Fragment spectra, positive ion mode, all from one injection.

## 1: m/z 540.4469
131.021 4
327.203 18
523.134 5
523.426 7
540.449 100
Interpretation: The ion is C28H62NO8+. Class: Organooxygen compounds. This scan alone may not settle the call. Confidence 0.96. tR 23.0 min.
Peak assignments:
  540.449 precursor
  327.203 C14H31O8+

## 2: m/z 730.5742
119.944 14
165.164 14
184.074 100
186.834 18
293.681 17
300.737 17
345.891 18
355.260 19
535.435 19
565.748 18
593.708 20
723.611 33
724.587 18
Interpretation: Ion formula probably C41H81NO7P+. Some main peaks are unassigned, so the spectrum may be mixed. tR 22.7 min.

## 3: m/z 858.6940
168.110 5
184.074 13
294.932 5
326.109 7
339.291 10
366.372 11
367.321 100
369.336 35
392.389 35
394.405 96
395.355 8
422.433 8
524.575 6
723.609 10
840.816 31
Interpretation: Ion formula probably C49H97NO8P+. Class: Glycerophospholipids. Confidence 0.79. tR 22.8 min.
Peak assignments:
  524.575 C35H74NO+
  422.433 C28H56NO+
  394.405 C26H52NO+
  392.389 C26H50NO+
  369.336 C23H45O3+
  367.321 C23H43O3+
  366.372 C24H48NO+
  339.291 C21H39O3+
  184.074 C5H15NO4P+

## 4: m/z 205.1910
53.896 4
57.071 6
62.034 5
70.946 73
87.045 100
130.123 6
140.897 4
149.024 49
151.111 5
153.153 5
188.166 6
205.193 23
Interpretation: By mass alone: 57.071 C4H9+. tR 22.9 min.

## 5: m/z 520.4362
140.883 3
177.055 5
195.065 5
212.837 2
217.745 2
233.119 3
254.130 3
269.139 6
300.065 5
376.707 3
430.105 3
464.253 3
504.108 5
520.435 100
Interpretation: The ion is C32H58NO4+. This scan alone may not settle the call. tR 23.1 min.

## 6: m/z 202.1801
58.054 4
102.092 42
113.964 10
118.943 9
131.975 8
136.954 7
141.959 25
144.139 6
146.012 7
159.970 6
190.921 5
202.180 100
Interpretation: The ion is C11H24NO2+. This scan alone may not settle the call. tR 22.9 min.

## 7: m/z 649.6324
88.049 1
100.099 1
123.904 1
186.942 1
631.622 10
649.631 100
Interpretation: Likely the lipid Cer 42:2;O2 (C42H81NO3, [M+H]+). The selected precursor is its M+1 isotope peak. Confidence 0.89. tR 22.6 min.

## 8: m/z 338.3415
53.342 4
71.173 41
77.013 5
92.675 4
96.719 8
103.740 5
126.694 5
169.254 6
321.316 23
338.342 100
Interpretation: The ion is C22H44NO+. This scan alone may not settle the call. tR 22.9 min.

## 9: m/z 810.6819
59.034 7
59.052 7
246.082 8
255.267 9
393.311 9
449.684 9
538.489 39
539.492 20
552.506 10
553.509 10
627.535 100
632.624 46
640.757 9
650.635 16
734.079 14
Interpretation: The ion is C48H92NO8+. This scan alone may not settle the call. Some main peaks are unassigned, so the spectrum may be mixed. tR 23.0 min.

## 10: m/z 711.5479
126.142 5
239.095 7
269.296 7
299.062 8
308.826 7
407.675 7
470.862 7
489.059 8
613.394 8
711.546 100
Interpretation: Ion formula probably C47H76KO2+. This ion alone may not settle the call. tR 23.0 min.

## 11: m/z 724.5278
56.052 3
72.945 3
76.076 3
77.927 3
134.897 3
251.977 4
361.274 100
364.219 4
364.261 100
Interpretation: Ion formula probably C41H75NO7P+. Class: Glycerophospholipids. Confidence 0.84. tR 23.2 min.
Peak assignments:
  361.274 C23H37O3+

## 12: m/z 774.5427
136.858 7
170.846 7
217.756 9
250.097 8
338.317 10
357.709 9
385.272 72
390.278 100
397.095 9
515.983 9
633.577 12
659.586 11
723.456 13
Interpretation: Ion formula probably C45H77NO7P+. Class: Glycerophospholipids. Confidence 0.87. tR 22.9 min.

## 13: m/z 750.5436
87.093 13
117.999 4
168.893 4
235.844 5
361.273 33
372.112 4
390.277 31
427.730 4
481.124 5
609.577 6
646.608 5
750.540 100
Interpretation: Ion formula probably C43H77NO7P+. Class: Glycerophospholipids. Confidence 0.82. tR 23.3 min.
Peak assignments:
  750.540 precursor
  361.273 C23H37O3+

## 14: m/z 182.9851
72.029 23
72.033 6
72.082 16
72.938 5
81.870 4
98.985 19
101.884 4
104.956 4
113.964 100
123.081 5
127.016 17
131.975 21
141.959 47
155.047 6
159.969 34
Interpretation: Probably not a sample metabolite as such: iron adduct ion, FeC5H7N2O2+. This scan alone may not settle the call. Confidence 0.80. tR 22.9 min.

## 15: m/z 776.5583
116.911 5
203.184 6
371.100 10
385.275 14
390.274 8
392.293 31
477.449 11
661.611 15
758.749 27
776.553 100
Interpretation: Ion formula probably C45H79NO7P+. Class: Glycerophospholipids. Confidence 0.76. tR 23.1 min.
Peak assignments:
  776.553 precursor
  477.449 C35H57+
  390.274 C20H41NO4P+

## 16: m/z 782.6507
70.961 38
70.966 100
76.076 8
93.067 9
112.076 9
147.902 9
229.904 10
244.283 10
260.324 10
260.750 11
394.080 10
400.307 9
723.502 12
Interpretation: The ion is C46H88NO8+. This scan alone may not settle the call. Some main peaks are unassigned, so the spectrum may be mixed. tR 23.0 min.

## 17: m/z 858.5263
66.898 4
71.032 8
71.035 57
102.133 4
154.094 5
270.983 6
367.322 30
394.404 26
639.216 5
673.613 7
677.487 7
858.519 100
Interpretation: The ion is C46H78NNaO10P+. This scan alone may not settle the call. tR 23.1 min.

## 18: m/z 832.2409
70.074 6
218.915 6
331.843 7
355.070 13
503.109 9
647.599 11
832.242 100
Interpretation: Likely siloxane background ion. This scan alone may not settle the call. Confidence 0.93. tR 23.1 min.

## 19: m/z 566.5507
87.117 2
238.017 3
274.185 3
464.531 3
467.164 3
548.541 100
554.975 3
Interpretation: A weak lead: Cer 36:1;O2, C36H71NO3, [M+H]+. Confidence 0.57. tR 22.6 min.
Peak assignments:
  548.541 C36H70NO2+ loss of H2O

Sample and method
Organism or sample type: Mus musculus
Mass spectrometer: Q Exactive
Sample: material: whole brain; genotype: wild type; extract: chloroform lipid extract, 3x diluted
Title: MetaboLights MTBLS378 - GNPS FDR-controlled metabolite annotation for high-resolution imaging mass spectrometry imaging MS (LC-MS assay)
